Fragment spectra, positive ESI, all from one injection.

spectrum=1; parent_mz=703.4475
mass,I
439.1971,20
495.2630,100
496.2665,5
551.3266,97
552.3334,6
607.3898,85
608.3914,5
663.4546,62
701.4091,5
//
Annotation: Best ion formula, uncertain: C42H65NaO5P+. (p = 0.87). RT 8.5 min.
Peak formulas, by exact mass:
  663.4546 C42H64O4P+ (HNaO lost)
  551.3266 C32H49NaO4P+
  495.2630 C28H41NaO4P+

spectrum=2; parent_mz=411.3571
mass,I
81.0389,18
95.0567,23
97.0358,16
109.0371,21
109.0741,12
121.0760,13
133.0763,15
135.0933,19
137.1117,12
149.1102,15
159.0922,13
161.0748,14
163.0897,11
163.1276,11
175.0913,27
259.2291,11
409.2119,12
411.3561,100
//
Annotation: Low-mass fragments fit 159.0922 C10H11N2+, 121.0760 C7H9N2+. Often a marker: 159.0922 (tryptophan immonium); isomers are possible. No formula scored well. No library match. RT 8.0 min.

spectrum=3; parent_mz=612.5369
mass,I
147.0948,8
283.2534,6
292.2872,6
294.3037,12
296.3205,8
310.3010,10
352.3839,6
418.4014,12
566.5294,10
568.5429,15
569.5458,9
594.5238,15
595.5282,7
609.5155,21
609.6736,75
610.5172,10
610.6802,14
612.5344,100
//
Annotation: Precursor loses H2O to 594.5238, CH2O2 to 566.5294. No formula scored well. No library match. RT 8.9 min.

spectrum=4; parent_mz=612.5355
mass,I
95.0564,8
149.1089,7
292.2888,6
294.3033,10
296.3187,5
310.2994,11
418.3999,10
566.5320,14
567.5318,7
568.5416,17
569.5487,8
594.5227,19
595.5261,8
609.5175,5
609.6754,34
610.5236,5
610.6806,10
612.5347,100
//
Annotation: Precursor loses H2O to 594.5227. No formula scored well. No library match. RT 9.0 min.

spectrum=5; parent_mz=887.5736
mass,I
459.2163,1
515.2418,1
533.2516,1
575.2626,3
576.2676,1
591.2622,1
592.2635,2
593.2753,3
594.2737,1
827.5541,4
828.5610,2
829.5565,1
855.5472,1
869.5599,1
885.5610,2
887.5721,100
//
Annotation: Precursor loses H2O to 869.5599, CH4O to 855.5472. No formula scored well. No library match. RT 8.9 min.

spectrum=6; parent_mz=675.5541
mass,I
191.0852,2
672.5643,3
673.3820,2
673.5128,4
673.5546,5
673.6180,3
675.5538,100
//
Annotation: Likely inorganic or metal-containing ion. (p = 0.65). RT 8.9 min.

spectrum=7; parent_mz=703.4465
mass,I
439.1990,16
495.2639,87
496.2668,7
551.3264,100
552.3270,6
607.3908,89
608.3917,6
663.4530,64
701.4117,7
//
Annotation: Best ion formula, uncertain: C42H65NaO5P+. (p = 0.87). RT 8.5 min.
Peak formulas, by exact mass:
  607.3908 C38H56O4P+ (C4H9NaO lost)
  551.3264 C32H49NaO4P+
  495.2639 C28H41NaO4P+

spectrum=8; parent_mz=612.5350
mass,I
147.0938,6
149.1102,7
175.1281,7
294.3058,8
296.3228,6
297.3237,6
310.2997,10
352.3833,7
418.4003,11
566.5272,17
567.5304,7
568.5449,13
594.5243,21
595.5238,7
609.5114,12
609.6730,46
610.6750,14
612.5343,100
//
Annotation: Precursor loses H2O to 594.5243, CO2 to 568.5449, CH2O2 to 566.5272. No formula scored well. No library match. RT 8.9 min.

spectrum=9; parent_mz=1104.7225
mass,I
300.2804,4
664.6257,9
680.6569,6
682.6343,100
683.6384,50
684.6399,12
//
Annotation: Tentatively MIPC-D (C24), CCCCCCCCCCCCCCCCCCCCCC(O)C(O)C(=O)NC(COP(=O)(O)OC1C(O)C(O)C(O)C(O)C1OC1OC(CO)C(O)C(O)C1O)C(O)C(O)CCCCCCCCCCCCCC or a related isomer (C54H106NO19P, [M+H]+). (p = 0.52). RT 9.4 min.
Peak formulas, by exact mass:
  682.6343 C42H84NO5+
  680.6569 C43H86NO4+
  664.6257 C42H82NO4+
Candidates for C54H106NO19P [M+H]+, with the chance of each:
  MIPC-D (C24), CCCCCCCCCCCCCCCCCCCCCC(O)C(O)C(=O)NC(COP(=O)(O)OC1C(O)C(O)C(O)C(O)C1OC1OC(CO)C(O)C(O)C1O)C(O)C(O)CCCCCCCCCCCCCC, p=0.10
  something else, p=0.90

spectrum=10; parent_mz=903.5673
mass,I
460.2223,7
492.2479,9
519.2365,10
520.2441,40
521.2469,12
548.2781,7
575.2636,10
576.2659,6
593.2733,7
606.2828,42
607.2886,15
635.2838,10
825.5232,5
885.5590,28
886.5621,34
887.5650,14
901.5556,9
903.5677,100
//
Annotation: Best ion formula, uncertain: C55H75N4O7+. A better scan would help confirm this. (p = 0.62). RT 8.7 min.
Peak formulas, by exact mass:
  903.5677 C55H75N4O7+ (precursor)
  886.5621 C55H74N4O6+•
  606.2828 C36H38N4O5+•
  575.2636 C35H35N4O4+
  520.2441 C29H34N3O6+
  492.2479 C28H34N3O5+
  460.2223 C27H30N3O4+

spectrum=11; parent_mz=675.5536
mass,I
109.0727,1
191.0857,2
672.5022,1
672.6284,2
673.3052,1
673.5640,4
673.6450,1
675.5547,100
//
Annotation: Likely inorganic or metal-containing ion. A better scan would help confirm this. (p = 0.62). RT 8.8 min.

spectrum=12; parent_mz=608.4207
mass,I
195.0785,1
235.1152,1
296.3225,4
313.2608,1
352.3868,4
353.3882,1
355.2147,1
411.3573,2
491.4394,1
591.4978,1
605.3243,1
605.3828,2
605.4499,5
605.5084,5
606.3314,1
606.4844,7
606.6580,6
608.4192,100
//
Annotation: Best ion formula, uncertain: C36H60NNaO3P+. Another ion of the same compound would help confirm this. RT 7.9 min.

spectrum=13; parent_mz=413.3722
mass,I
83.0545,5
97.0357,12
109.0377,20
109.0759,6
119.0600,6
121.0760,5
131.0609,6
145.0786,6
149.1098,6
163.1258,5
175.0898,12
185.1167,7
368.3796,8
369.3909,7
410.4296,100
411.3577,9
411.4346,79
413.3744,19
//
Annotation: Low-mass fragments fit 121.0760 C7H9N2+, 119.0600 C7H7N2+, 109.0759 C6H9N2+. No formula scored well. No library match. RT 8.1 min.

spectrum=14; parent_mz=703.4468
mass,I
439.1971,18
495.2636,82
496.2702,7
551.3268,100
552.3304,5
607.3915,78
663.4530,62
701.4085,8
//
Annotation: Best ion formula, uncertain: C42H65NaO5P+. (p = 0.87). RT 8.4 min.
Peak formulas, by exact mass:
  607.3915 C38H56O4P+ (C4H9NaO lost)
  495.2636 C28H41NaO4P+

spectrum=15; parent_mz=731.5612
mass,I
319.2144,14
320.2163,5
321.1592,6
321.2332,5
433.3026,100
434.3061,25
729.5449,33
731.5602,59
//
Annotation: Ranked ion formulas (unconfirmed): C40H79N2O7S+, score 0.09. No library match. RT 9.1 min.

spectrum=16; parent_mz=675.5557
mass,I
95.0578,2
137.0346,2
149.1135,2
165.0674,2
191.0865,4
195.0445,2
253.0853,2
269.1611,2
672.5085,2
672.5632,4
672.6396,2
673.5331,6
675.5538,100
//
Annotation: Likely inorganic or metal-containing ion. A better scan would help confirm this. (p = 0.74). RT 8.9 min.

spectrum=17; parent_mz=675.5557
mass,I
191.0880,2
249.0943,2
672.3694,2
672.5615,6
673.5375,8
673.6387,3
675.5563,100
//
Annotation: Likely inorganic or metal-containing ion. (p = 0.65). RT 8.9 min.

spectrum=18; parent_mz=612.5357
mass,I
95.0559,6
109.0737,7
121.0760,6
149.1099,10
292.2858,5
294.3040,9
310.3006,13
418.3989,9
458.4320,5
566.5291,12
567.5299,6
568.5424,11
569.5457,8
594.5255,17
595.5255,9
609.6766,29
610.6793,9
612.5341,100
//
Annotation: Precursor loses CH2O2 to 566.5291. Low-mass fragments fit 121.0760 C7H9N2+. No formula scored well. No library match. RT 9.0 min.

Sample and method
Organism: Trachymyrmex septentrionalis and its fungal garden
Mass spectrometer: impact HD
Sample metadata: material: fungus garden; extract: dichloromethane:methanol 2:1; latitude and longitude as deposited: 39.92 N, 74.52 W
Data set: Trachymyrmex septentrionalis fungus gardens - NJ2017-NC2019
